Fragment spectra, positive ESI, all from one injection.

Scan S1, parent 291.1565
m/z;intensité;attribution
275.200;770;
251.082;264;
233.081;431;
187.148;313;C14H19+
163.112;250;C11H15O+
159.117;293;C12H15+
151.112;513;C10H15O+
149.133;275;C11H17+
145.101;303;C11H13+
137.096;744;C9H13O+
135.117;296;C10H15+
133.101;400;C10H13+
131.085;283;C10H11+
123.117;371;C9H15+
123.081;452;C8H11O+
121.101;589;C9H13+
119.086;427;C9H11+
109.102;775;C8H13+
109.065;348;C7H9O+
107.086;566;C8H11+
105.070;483;C8H9+
95.086;1000;C7H11+
95.050;443;C6H7O+
93.070;623;C7H9+
91.055;402;C7H7+
83.086;365;C6H11+
81.070;820;C6H9+
79.055;382;C6H7+
Interpretation: Ion C15H24NaO4+, likely [M+Na]+ of C15H24O4; structure open. Eluted at 11.4 min.

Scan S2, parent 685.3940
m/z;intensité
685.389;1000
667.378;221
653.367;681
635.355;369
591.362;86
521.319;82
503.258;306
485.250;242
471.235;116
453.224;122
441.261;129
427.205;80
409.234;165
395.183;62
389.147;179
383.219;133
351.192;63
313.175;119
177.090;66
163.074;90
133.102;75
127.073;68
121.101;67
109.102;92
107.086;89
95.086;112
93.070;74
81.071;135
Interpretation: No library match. No confident formula. Fragments with one fitting formula: 133.102 C10H13+, 121.101 C9H13+, 109.102 C8H13+, 95.086 C7H11+, 93.070 C7H9+. Eluted at 12.0 min.

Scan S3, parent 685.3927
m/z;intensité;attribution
685.392;1000;C37H58NaO10+ (precursor)
667.382;283;C37H56NaO9+ loss of H2O
653.368;509;C36H54NaO9+ loss of CH4O
635.356;349;
597.374;102;
591.369;57;
583.324;88;C32H48NaO8+
565.310;87;
521.323;67;C31H46NaO5+
503.260;283;
494.942;56;
485.251;278;C26H38NaO7+
471.235;86;C25H36NaO7+
453.225;94;C25H34NaO6+
441.260;113;
425.230;64;C24H34NaO5+
409.237;82;C24H34NaO4+
383.220;93;C22H32NaO4+
382.214;59;C24H30O4+•
371.223;71;C23H31O4+
233.115;91;C12H18NaO3+
186.954;58;
177.090;62;C9H14NaO2+
127.073;66;C5H12NaO2+
118.087;237;
95.086;113;C7H11+
93.070;114;C7H9+
81.070;85;C6H9+
Interpretation: Ion C37H58NaO10+, likely [M+Na]+ of C37H58O10; structure open. Eluted at 12.0 min.

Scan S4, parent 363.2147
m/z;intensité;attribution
347.220;395;
324.119;599;
307.224;687;
291.196;252;C18H27O3+ loss of CH5NaO2
259.167;482;C15H24NaO2+
147.117;473;C11H15+
137.096;250;C9H13O+
135.117;314;C10H15+
133.101;458;C10H13+
129.016;891;C3H6NaO4+
127.073;291;C5H12NaO2+
123.117;292;C9H15+
123.081;365;C8H11O+
121.102;636;C9H13+
119.086;449;C9H11+
119.049;361;C8H7O+
109.102;602;C8H13+
107.086;542;C8H11+
105.070;570;C8H9+
99.081;240;C6H11O+
97.066;241;C6H9O+
95.086;903;C7H11+
93.070;447;C7H9+
91.055;369;C7H7+
83.086;337;C6H11+
83.050;358;C5H7O+
81.071;1000;C6H9+
79.055;312;C6H7+
Interpretation: Tentative composition C19H32NaO5+. Another ion of the same compound would help confirm this. Eluted at 11.0 min.

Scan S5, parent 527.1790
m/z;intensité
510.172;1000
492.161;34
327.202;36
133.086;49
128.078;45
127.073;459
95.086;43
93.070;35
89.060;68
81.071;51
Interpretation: The ion is C28H28N2NaO7+. Another ion of the same compound would help confirm this. Eluted at 11.0 min.

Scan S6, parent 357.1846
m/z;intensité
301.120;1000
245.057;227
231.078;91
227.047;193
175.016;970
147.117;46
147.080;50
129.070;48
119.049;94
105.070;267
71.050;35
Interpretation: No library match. No confident formula. Fragments with one fitting formula: 147.080 C10H11O+, 105.070 C8H9+. Eluted at 11.6 min.

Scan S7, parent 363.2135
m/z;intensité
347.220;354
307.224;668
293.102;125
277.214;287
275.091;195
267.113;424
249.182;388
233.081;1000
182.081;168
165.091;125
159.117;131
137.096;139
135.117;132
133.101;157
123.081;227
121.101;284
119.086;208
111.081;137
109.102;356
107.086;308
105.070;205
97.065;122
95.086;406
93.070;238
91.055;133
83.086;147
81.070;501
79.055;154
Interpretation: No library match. No confident formula. Precursor loses C3H2O3 to 277.214. Fragments with one fitting formula: 159.117 C12H15+, 137.096 C9H13O+, 135.117 C10H15+, 133.101 C10H13+, 123.081 C8H11O+, 121.101 C9H13+, 119.086 C9H11+, 111.081 C7H11O+, 109.102 C8H13+, 107.086 C8H11+, 105.070 C8H9+, 97.065 C6H9O+, 95.086 C7H11+, 93.070 C7H9+, 91.055 C7H7+, 83.086 C6H11+, 81.070 C6H9+, 79.055 C6H7+. Eluted at 11.1 min.

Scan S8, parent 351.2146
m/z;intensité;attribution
351.214;1000;C18H32NaO5+ (precursor)
333.204;62;C18H30NaO4+ loss of H2O
291.194;74;C16H28NaO3+ loss of C2H4O2
259.205;52;C16H28NaO+ loss of C2H4O4
235.130;87;C12H20NaO3+
161.132;59;C12H17+
149.133;51;C11H17+
147.117;70;C11H15+
137.096;48;C9H13O+
135.117;70;C10H15+
133.101;81;C10H13+
133.086;57;
131.086;64;C10H11+
129.016;169;C3H6NaO4+
123.117;61;C9H15+
123.081;72;C8H11O+
121.101;98;C9H13+
119.086;120;C9H11+
109.101;141;C8H13+
107.086;117;C8H11+
105.070;86;C8H9+
95.086;179;C7H11+
93.071;134;C7H9+
91.055;63;C7H7+
89.060;183;
81.070;155;C6H9+
79.055;78;C6H7+
71.086;92;C5H11+
Interpretation: Ion C18H32NaO5+, likely [M+Na]+ of C18H32O5; structure open. A better scan would help confirm this. Eluted at 11.3 min.

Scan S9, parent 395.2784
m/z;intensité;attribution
395.281;1000;C23H39O5+ (precursor)
159.117;93;C12H15+
157.178;145;
156.175;268;
147.117;116;C11H15+
145.101;84;C11H13+
137.058;97;
135.117;90;C10H15+
133.101;146;C10H13+
131.085;86;C10H11+
127.073;93;
123.117;110;C9H15+
123.081;111;C8H11O+
123.042;89;
121.101;165;C9H13+
119.086;146;C9H11+
109.102;223;C8H13+
109.065;89;C7H9O+
107.086;208;C8H11+
105.070;184;C8H9+
97.102;85;C7H13+
95.086;305;C7H11+
93.070;173;C7H9+
91.055;107;C7H7+
83.086;209;C6H11+
81.070;279;C6H9+
79.055;88;C6H7+
71.086;84;C5H11+
Interpretation: Ion C23H39O5+, likely [M+H]+ of C23H38O5; structure open. A better scan would help confirm this. Eluted at 11.7 min.

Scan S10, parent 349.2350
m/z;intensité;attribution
277.216;1000;C18H29O2+ loss of CH5NaO2
165.127;159;C11H17O+
163.112;148;C11H15O+
161.133;304;C12H17+
151.112;509;C10H15O+
149.133;208;C11H17+
147.117;288;C11H15+
135.117;257;C10H15+
133.101;368;C10H13+
125.097;177;C8H13O+
123.117;247;C9H15+
123.081;175;C8H11O+
121.102;362;C9H13+
119.086;312;C9H11+
109.102;529;C8H13+
109.065;183;C7H9O+
107.086;482;C8H11+
105.070;377;C8H9+
97.102;184;C7H13+
95.086;645;C7H11+
95.050;516;C6H7O+
93.070;592;C7H9+
91.055;287;C7H7+
83.086;260;C6H11+
83.050;214;C5H7O+
81.070;760;C6H9+
81.034;429;C5H5O+
79.055;457;C6H7+
Interpretation: Ion C19H34NaO4+, likely [M+Na]+ of C19H34O4; structure open. Likely class: Fatty Acyls. Another ion of the same compound would help confirm this. Eluted at 12.0 min.

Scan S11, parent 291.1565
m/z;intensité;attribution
279.076;240;
275.200;690;
233.083;424;
205.075;266;
187.148;276;C14H19+
159.117;287;C12H15+
151.112;576;C10H15O+
149.133;237;C11H17+
145.101;331;C11H13+
137.096;848;C9H13O+
135.117;306;C10H15+
133.101;340;C10H13+
131.086;311;C10H11+
123.117;310;C9H15+
123.081;493;C8H11O+
121.101;529;C9H13+
119.086;415;C9H11+
109.102;729;C8H13+
109.065;278;C7H9O+
107.086;659;C8H11+
105.070;405;C8H9+
95.086;1000;C7H11+
95.050;456;C6H7O+
93.070;649;C7H9+
91.055;291;C7H7+
83.086;247;C6H11+
81.070;882;C6H9+
79.055;334;C6H7+
Interpretation: Ion C15H24NaO4+, likely [M+Na]+ of C15H24O4; structure open. Eluted at 11.4 min.

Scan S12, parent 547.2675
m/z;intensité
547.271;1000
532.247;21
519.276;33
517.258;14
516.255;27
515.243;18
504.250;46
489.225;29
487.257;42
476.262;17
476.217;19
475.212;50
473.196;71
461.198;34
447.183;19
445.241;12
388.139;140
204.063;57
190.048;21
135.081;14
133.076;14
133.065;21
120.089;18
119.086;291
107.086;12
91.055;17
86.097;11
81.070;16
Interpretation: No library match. No confident formula. Fragments with one fitting formula: 119.086 C9H11+, 91.055 C7H7+, 81.070 C6H9+. Eluted at 11.2 min.

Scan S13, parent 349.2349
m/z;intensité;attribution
333.243;134;
277.216;1000;C18H29O2+ loss of CH5NaO2
241.195;134;C18H25+
161.133;287;C12H17+
151.112;542;C10H15O+
149.133;207;C11H17+
147.117;304;C11H15+
135.117;258;C10H15+
133.101;389;C10H13+
125.096;163;C8H13O+
123.117;196;C9H15+
123.081;138;C8H11O+
121.101;339;C9H13+
119.086;297;C9H11+
109.102;484;C8H13+
109.065;165;C7H9O+
107.086;545;C8H11+
105.070;329;C8H9+
97.102;205;C7H13+
95.086;623;C7H11+
95.050;537;C6H7O+
93.070;624;C7H9+
91.055;289;C7H7+
83.086;262;C6H11+
83.050;247;C5H7O+
81.071;771;C6H9+
81.034;505;C5H5O+
79.055;457;C6H7+
Interpretation: Ion C19H34NaO4+, likely [M+Na]+ of C19H34O4; structure open. Likely class: Fatty Acyls. Another ion of the same compound would help confirm this. Eluted at 12.0 min.

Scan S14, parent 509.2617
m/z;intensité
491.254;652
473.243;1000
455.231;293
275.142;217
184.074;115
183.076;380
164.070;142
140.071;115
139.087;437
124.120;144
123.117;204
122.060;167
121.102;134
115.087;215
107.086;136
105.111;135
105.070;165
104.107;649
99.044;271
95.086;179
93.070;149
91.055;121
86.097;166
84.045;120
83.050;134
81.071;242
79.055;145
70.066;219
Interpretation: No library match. Ranked ion formulas (unconfirmed): C27H38N2NaO6+ (87% of fragment height). Precursor loses 3 H2O to 455.231. Fragments with one fitting formula: 140.071 C7H10NO2+, 139.087 C7H11N2O+, 123.117 C9H15+, 122.060 C7H8NO+, 121.102 C9H13+, 115.087 C5H11N2O+, 107.086 C8H11+, 105.070 C8H9+, 104.107 C5H14NO+, 99.044 C5H7O2+, 95.086 C7H11+, 93.070 C7H9+, 91.055 C7H7+, 86.097 C5H12N+, 84.045 C4H6NO+, 83.050 C5H7O+, 81.071 C6H9+, 79.055 C6H7+. Eluted at 11.3 min.

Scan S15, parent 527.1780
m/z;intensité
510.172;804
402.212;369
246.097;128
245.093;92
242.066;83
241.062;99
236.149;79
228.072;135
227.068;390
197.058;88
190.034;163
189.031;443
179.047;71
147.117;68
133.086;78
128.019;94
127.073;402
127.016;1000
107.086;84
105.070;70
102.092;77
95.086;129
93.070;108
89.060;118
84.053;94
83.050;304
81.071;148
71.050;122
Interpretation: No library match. No confident formula. Fragments with one fitting formula: 147.117 C11H15+, 133.086 C6H13O3+, 107.086 C8H11+, 105.070 C8H9+, 102.092 C5H12NO+, 95.086 C7H11+, 93.070 C7H9+, 89.060 C4H9O2+, 83.050 C5H7O+, 81.071 C6H9+. Eluted at 11.0 min.

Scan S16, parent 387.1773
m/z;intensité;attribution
331.130;110;
175.015;108;
105.070;1000;C8H9+
Interpretation: Tentative composition C20H28NaO6+. Another ion of the same compound would help confirm this. Eluted at 11.2 min.

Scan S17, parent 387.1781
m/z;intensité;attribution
332.134;93;
230.102;32;
229.098;40;
176.019;32;
175.016;67;
173.036;40;
120.053;71;
119.050;126;C8H7O+
115.076;34;
106.074;565;
105.070;1000;C8H9+
95.086;41;C7H11+
79.055;44;C6H7+
Interpretation: Tentative composition C20H28NaO6+. Another ion of the same compound would help confirm this. Eluted at 11.3 min.

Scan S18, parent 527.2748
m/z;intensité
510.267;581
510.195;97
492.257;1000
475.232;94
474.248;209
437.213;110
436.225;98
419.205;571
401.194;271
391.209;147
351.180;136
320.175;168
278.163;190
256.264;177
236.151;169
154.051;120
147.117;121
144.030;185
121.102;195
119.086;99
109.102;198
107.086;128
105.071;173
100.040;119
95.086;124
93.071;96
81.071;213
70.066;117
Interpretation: Tentative composition C29H39N2O7+. Eluted at 11.9 min.

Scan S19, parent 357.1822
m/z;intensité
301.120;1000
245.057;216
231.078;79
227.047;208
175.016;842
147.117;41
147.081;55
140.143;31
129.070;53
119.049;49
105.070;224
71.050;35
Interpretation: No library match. Ranked ion formulas (unconfirmed): C18H30O5P+ (92% of fragment height). Precursor loses C4H8 to 301.120. Fragments with one fitting formula: 129.070 C10H9+, 105.070 C8H9+. Eluted at 11.6 min.

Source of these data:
Species named by the depositors: Streptomyces
Acquired on: Q Exactive
Study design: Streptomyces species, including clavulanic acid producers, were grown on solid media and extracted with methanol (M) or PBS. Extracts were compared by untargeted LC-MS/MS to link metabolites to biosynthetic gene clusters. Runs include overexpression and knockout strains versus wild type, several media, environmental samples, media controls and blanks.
Extract: methanol
Study: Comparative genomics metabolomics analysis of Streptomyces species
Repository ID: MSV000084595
